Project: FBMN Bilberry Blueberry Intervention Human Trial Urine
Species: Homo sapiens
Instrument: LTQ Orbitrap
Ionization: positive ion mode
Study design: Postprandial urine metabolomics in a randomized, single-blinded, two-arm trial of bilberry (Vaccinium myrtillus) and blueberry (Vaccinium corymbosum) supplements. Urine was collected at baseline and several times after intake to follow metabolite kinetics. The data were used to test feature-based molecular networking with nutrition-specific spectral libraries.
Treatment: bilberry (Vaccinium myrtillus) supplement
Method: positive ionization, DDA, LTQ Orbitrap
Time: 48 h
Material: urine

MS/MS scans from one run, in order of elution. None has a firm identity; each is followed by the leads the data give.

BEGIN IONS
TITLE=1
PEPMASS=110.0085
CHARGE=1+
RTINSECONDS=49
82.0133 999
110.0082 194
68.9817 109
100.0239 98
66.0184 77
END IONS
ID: Reads as magnesium adduct ion (MgC3H4NO2+). Estimated probability 0.71.

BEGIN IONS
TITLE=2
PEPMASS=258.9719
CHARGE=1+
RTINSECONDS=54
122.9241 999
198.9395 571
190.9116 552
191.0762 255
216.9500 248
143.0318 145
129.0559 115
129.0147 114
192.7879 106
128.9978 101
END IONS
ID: Likely inorganic or metal-containing ion. This scan alone may not settle the call. Estimated probability 0.78.

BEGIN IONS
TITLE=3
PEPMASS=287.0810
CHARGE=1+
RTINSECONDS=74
177.0670 999 C7H14O3P+ (C2H7O3P lost)
143.0469 128
191.7862 116
129.0038 113
129.1083 105
128.9900 105
192.8784 103
129.0478 102
192.8622 87
262.7354 87
END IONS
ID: Ion formula probably C9H21O6P2+. This scan alone may not settle the call. Estimated probability 0.72.
Structure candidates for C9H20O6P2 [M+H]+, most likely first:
- CCC1(COP(C)(=O)OC)COP(C)(=O)OC1, p=0.24
- something else, p=0.76

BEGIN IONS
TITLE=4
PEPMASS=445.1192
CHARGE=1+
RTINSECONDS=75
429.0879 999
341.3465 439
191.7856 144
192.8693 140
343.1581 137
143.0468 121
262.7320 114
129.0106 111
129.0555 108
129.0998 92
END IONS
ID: Likely siloxane background ion. This scan alone may not settle the call. Estimated probability 0.93.

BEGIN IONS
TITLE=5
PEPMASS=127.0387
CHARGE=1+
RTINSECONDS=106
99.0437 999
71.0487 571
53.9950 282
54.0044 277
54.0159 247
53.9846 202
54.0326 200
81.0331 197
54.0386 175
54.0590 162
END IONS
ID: The ion is C6H7O3+.

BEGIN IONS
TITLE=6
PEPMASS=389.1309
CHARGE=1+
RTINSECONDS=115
316.1147 999 C15H19NNaO5+ (C2H3NO2 lost)
173.0416 725 C5H10NaO5+
298.1042 151 C15H17NNaO4+ (C2H5NO3 lost)
341.3619 112
251.0794 61 C13H12N2NaO2+ (C4H10O5 lost)
276.1664 57
372.1017 42
END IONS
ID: Ion C17H22N2NaO7+, likely [M+Na]+ of C17H22N2O7; structure open. This ion alone may not settle the call. Estimated probability 0.83.

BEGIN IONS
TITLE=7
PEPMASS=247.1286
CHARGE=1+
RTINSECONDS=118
118.0858 999 C5H12NO2+ (C5H7NO3 lost)
230.1017 334 C10H16NO5+ (NH3 lost)
72.0804 176 C4H10N+ (C6H9NO5 lost)
229.0959 134
229.1184 98 C10H17N2O4+ (H2O lost)
184.0966 89 C9H14NO3+ (CH5NO2 lost)
144.0797 44
END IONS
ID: Tentatively gamma-glutamylvaline, CC(C)C(NC(=O)CCC(N)C(=O)O)C(=O)O (C10H18N2O5, [M+H]+). Estimated probability 0.50.
Structure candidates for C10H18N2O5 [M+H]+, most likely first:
- gamma-glutamylvaline, CC(C)C(NC(=O)CCC(N)C(=O)O)C(=O)O, p=0.50
- 2-amino-5-[[(1S)-1-carboxybutyl]amino]-5-oxopentanoic acid, CCCC(NC(=O)CCC(N)C(=O)O)C(=O)O, p=0.08
- something else, p=0.42

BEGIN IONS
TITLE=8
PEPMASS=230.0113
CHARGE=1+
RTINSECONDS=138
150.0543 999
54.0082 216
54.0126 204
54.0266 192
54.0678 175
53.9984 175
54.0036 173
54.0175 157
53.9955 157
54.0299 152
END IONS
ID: Losses from the precursor: SO3 to 150.0543. Formula: undetermined. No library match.

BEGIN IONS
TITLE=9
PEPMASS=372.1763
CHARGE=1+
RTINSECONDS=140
196.1437 999 C10H18N3O+ (C6H8O6 lost)
341.3445 221
143.0395 70
343.1506 66
192.8163 63
191.7755 63
129.0054 61
262.7250 57
128.9732 54
129.0592 54
END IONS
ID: Ion formula probably C16H26N3O7+. Estimated probability 0.57.

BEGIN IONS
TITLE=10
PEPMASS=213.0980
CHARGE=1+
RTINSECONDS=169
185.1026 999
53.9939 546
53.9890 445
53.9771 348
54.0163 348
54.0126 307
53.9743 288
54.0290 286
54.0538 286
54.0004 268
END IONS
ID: Losses from the precursor: CO to 185.1026. Formula: undetermined. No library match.

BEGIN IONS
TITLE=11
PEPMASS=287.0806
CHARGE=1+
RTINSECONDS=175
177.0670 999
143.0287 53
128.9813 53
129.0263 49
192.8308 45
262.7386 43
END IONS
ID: Tentative formulas, best first: C9H21O6P2+ (score 0.09, explains 30%). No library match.

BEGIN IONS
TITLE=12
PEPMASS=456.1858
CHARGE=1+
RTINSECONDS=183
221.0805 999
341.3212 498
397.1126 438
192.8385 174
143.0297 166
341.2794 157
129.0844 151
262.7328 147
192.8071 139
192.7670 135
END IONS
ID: Losses from the precursor: C3H9N to 397.1126. Formula: undetermined. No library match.

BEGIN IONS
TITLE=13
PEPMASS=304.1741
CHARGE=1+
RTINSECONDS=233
227.0910 999 C11H15O5+ (C3H11NO lost)
173.0915 599
245.1016 426 C11H17O6+ (C3H9N lost)
125.0594 415 C7H9O2+ (C7H17NO4 lost)
286.1748 275
143.0698 212 C7H11O3+ (C7H15NO3 lost)
145.0970 168
143.0246 137
192.8186 106
192.8968 102
END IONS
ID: Ion formula probably C14H26NO6+. This scan alone may not settle the call. Estimated probability 0.79.

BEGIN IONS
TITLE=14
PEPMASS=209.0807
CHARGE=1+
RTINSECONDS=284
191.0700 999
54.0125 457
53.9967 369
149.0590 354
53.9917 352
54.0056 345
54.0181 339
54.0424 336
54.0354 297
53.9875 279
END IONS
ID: The ion is C11H13O4+. This scan alone may not settle the call. Some main peaks are unassigned, so the spectrum may be mixed.

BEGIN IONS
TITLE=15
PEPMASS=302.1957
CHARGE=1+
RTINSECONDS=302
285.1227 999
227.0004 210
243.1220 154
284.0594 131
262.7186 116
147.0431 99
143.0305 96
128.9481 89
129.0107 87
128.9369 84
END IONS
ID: The ion is C15H28NO5+. This scan alone may not settle the call. Some main peaks are unassigned, so the spectrum may be mixed.

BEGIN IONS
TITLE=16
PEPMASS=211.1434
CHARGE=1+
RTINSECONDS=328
183.1486 999 C10H19N2O+ (CO lost)
70.0647 585 C4H8N+ (C7H11NO2 lost)
194.1169 435 C11H16NO2+ (NH3 lost)
166.1221 289 C10H16NO+ (CH3NO lost)
138.1271 125 C9H16N+ (C2H3NO2 lost)
54.0000 117
53.9841 102
155.1537 99 C9H19N2+ (C2O2 lost)
54.0293 70
127.0858 67 C6H11N2O+ (C5H8O lost)
END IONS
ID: Tentatively Cyclo(proline-leucine), CC(C)CC1NC(=O)C2CCCN2C1=O or a related isomer (C11H18N2O2, [M+H]+). Estimated probability 0.56.
Structure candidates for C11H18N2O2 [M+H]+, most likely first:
- Cyclo(proline-leucine), CC(C)CC1NC(=O)C2CCCN2C1=O, p=0.56
- CC(C)C1N=C(O)C2(C)CCCN2C1=O, p=0.03
- something else, p=0.41

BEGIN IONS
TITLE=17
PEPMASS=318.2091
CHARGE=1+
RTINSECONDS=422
301.1827 999 C16H29O3S+ (NH3 lost)
283.1721 439 C16H27O2S+ (H2O + NH3 lost)
300.2028 292
128.9865 175
273.1587 164
143.0317 146
129.0404 135
192.7870 130
128.9439 124
205.1587 122 C14H21O+ (C2H11NO2S lost)
END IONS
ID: Ion formula probably C16H32NO3S+. Estimated probability 0.81.

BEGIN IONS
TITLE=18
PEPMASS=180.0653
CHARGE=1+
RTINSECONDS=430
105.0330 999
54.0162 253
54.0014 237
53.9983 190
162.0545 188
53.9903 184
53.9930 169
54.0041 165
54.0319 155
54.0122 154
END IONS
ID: The ion is C9H10NO3+. This scan alone may not settle the call. Some main peaks are unassigned, so the spectrum may be mixed.

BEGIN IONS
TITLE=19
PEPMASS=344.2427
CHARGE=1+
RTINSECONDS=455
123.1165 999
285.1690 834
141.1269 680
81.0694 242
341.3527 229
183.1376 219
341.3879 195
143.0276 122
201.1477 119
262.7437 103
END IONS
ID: Losses from the precursor: C3H9N to 285.1690. Tentative formulas, best first: C18H34NO5+ (score 0.56, explains 48%). If C18H34NO5+: fragment formulas: 285.1690 C15H25O5+, 201.1477 C11H21O3+, 183.1376 C11H19O2+, 141.1269 C9H17O+, 123.1165 C9H15+, 81.0694 C6H9+. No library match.

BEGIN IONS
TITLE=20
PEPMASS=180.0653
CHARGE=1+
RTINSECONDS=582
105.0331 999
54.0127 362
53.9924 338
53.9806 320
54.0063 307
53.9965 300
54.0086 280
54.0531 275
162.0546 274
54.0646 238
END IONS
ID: The ion is C9H10NO3+. This scan alone may not settle the call. Some main peaks are unassigned, so the spectrum may be mixed.

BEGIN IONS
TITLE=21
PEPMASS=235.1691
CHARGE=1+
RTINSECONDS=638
179.1061 999 C11H15O2+ (C4H8 lost)
53.9854 108
53.9918 101
54.0035 96
53.9992 95
53.9817 88
53.9742 85
53.9659 73
54.0268 72
54.0226 68
END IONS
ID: Ion C15H23O2+, likely [M+H]+ of C15H22O2; structure open. Estimated probability 0.77.
